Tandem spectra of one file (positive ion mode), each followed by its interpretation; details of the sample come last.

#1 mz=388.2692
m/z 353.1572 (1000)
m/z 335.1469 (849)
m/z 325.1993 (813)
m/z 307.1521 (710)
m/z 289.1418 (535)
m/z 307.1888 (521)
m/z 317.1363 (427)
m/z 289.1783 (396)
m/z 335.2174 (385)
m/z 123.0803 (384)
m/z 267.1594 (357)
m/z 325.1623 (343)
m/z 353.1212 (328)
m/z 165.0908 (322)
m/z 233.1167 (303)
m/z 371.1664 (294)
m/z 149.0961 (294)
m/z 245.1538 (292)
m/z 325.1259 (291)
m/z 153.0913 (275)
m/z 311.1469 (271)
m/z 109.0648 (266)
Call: Best ion formula, uncertain: C20H38NO6+. A better scan would help confirm this. Some main peaks are unassigned, so the spectrum may be mixed. RT 336 s.

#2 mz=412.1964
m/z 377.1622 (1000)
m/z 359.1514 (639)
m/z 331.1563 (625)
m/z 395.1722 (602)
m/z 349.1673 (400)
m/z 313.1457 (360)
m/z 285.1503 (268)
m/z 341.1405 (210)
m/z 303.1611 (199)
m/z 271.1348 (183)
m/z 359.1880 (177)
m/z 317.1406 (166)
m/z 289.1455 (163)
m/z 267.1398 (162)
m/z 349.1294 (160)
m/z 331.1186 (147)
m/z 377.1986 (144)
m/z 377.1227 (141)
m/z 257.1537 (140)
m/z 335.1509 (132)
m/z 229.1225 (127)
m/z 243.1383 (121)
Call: Composition C20H30NO8+; not identified further. A better scan would help confirm this. RT 341 s.

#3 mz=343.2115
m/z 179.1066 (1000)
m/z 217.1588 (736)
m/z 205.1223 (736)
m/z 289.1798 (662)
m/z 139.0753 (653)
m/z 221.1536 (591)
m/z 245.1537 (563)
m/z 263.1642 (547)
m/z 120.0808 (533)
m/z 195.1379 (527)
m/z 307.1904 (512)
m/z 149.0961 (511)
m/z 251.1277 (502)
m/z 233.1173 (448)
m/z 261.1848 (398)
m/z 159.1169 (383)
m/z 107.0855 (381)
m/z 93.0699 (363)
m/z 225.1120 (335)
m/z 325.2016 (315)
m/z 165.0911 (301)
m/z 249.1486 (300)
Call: Losses from the precursor: H2O to 325.2016, 2 H2O to 307.1904, 3 H2O to 289.1798. Tentative formulas, best first: C18H31O6+ 0.86. Under C18H31O6+: peaks explained: 325.2016 C18H29O5+, 307.1904 C18H27O4+, 289.1798 C18H25O3+, 263.1642 C16H23O3+, 261.1848 C17H25O2+, 249.1486 C15H21O3+, 245.1537 C16H21O2+, 225.1120 C12H17O4+, 221.1536 C14H21O2+, 217.1588 C15H21O+, 195.1379 C12H19O2+, 179.1066 C11H15O2+, 165.0911 C10H13O2+, 159.1169 C12H15+, 149.0961 C10H13O+, 139.0753 C8H11O2+, 107.0855 C8H11+, 93.0699 C7H9+. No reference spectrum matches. RT 341 s.

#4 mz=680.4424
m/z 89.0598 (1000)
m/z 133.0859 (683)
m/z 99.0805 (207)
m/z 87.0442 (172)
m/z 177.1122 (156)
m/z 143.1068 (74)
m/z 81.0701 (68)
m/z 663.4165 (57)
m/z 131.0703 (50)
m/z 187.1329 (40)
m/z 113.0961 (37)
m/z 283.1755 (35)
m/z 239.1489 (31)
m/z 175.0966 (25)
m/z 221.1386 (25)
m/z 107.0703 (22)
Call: [M+NH4]+ of C30H62O15; a weak lead is OCCOCCOCCOCCOCCOCCOCCCCOCCOCCOCCOCCOCCOCCOCCO or something close to it. Class: Organooxygen compounds. RT 342 s.
Fragment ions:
663.4165: C30H63O15+ (NH3 lost)
177.1122: C8H17O4+
143.1068: C8H15O2+
133.0859: C6H13O3+
131.0703: C6H11O3+
99.0805: C6H11O+
89.0598: C4H9O2+
87.0442: C4H7O2+
81.0701: C6H9+
Candidates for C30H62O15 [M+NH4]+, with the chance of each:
CCOCCOCCOCCOCCOCCOCCOCCOCCOCCOCCOCCOCCOCCOCCO, p=30%
OCCOCCOCCOCCOCCOCCOCCCCOCCOCCOCCOCCOCCOCCOCCO, p=17%
other, p=53%

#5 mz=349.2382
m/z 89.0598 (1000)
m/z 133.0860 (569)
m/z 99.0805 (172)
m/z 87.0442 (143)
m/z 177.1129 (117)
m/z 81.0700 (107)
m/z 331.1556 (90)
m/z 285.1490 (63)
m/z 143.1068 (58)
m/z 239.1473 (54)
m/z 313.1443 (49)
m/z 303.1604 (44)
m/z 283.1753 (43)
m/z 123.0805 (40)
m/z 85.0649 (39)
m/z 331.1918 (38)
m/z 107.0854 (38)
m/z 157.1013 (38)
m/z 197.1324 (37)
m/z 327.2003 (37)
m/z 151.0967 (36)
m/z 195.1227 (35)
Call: Best ion formula, uncertain: C21H33O4+. RT 342 s.
Fragment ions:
143.1068: C8H15O2+
123.0805: C8H11O+
99.0805: C6H11O+
87.0442: C4H7O2+
81.0700: C6H9+

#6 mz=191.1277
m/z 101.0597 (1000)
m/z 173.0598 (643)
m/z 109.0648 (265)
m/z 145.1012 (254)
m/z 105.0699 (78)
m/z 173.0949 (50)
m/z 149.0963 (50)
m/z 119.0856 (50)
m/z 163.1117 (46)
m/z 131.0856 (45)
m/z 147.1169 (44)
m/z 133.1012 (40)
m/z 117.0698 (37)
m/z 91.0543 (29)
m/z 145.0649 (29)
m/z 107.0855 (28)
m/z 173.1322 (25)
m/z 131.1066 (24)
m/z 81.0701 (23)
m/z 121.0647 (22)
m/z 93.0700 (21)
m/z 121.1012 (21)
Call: Ion C9H19O4+, likely [M+H]+ of C9H18O4; structure open. RT 344 s.
Fragment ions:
119.0856: C9H11+ (H8O4 lost)
109.0648: C7H9O+ (C2H10O3 lost)
105.0699: C8H9+ (CH10O4 lost)
101.0597: C5H9O2+ (C4H10O2 lost)
Candidates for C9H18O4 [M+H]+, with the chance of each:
1-(1-methoxypropan-2-yloxy)propan-2-yl acetate, COCC(C)OCC(C)OC(C)=O, p=11%
other, p=89%

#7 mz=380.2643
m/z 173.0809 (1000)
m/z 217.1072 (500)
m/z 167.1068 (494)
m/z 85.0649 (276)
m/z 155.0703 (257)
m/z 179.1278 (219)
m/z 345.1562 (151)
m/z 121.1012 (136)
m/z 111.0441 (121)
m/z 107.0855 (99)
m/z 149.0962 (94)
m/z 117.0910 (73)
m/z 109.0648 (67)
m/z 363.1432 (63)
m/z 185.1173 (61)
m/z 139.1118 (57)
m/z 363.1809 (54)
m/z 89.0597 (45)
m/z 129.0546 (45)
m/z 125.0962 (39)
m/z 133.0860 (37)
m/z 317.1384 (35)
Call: Ion C18H38NO7+, likely [M+NH4]+ of C18H34O7; structure open. RT 345 s.
Fragment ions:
185.1173: C10H17O3+
179.1278: C8H19O4+
173.0809: C8H13O4+
167.1068: C10H15O2+
155.0703: C8H11O3+
149.0962: C10H13O+
139.1118: C9H15O+
129.0546: C6H9O3+
121.1012: C9H13+
117.0910: C6H13O2+
111.0441: C6H7O2+
109.0648: C7H9O+
107.0855: C8H11+
89.0597: C4H9O2+
85.0649: C5H9O+

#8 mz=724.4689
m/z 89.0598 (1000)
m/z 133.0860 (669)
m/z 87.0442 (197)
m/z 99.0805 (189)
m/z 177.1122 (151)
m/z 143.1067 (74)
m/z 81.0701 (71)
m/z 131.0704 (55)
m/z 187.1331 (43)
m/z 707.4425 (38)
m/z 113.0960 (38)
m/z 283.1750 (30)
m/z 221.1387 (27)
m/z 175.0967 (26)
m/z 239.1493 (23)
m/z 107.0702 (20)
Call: Ion C32H70NO16+, likely [M+NH4]+ of C32H66O16; structure open. Class: Organooxygen compounds. RT 348 s.
Fragment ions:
187.1331: C10H19O3+
177.1122: C8H17O4+
143.1067: C8H15O2+
133.0860: C6H13O3+
131.0704: C6H11O3+
99.0805: C6H11O+
89.0598: C4H9O2+
87.0442: C4H7O2+
81.0701: C6H9+

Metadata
Source given for the study: environmental samples
Acquired on: Q Exactive
Study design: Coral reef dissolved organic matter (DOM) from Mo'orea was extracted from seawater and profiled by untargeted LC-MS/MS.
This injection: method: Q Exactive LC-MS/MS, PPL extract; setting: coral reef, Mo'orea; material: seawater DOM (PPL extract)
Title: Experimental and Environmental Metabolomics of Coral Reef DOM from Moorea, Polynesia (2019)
